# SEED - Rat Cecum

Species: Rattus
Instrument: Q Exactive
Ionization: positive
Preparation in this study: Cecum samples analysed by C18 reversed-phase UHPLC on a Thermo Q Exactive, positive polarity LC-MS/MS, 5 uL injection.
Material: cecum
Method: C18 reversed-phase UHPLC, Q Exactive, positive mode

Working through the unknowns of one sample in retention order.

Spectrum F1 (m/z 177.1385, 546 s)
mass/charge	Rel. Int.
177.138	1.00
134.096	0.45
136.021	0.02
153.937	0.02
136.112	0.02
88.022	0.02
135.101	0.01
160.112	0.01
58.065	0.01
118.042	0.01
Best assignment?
Ion C11H17N2+, likely [M+H]+ of C11H16N2; structure open.
Annotated peaks: 134.096 = C9H12N+ (loss of C2H5N) | 177.138 = C11H17N2+ precursor
Chance of each structure for C11H16N2 [M+H]+: 1-(3-Methylphenyl)piperazine, Cc1cccc(N2CCNCC2)c1 (20%) | 1-(4-methylphenyl)piperazine, Cc1ccc(N2CCNCC2)cc1 (5%) | Ortho-Methylphenylpiperazine, Cc1ccccc1N1CCNCC1 (3%) | 1-methyl-3-phenylpiperazine, CN1CCNC(c2ccccc2)C1 (3%) | something else (69%)

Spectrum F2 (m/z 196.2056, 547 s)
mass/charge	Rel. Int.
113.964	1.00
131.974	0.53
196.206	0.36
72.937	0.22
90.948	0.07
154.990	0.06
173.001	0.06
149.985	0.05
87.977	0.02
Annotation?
Likely inorganic or metal-containing ion.

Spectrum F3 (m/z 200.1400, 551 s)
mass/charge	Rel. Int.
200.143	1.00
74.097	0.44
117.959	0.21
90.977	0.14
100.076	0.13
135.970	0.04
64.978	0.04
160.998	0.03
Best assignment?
Low-mass fragments fit 100.076 C5H10NO+, 74.097 C4H12N+. Formula: undetermined. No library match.

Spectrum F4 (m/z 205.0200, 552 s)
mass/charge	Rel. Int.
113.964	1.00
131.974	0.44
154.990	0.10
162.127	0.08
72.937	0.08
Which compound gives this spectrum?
Likely inorganic or metal-containing ion.

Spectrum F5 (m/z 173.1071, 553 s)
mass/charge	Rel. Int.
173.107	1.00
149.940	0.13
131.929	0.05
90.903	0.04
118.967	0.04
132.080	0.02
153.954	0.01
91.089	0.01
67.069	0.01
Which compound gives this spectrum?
Likely inorganic or metal-containing ion.

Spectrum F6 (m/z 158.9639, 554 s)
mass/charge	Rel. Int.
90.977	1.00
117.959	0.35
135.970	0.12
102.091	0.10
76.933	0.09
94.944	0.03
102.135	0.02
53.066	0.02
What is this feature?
Likely inorganic or metal-containing ion.

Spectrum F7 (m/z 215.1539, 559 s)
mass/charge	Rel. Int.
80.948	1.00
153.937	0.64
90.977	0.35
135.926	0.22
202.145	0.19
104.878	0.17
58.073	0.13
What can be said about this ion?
Ion formula probably C14H19N2+. This ion alone may not settle the call. Much of the strong signal is not assigned to this ion.

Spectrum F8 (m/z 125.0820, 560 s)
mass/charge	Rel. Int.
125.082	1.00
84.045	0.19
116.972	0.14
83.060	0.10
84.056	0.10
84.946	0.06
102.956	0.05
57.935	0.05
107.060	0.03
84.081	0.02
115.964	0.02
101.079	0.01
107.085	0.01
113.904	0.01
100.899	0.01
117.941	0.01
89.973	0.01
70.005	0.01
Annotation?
Ion formula probably C5H9N4+.
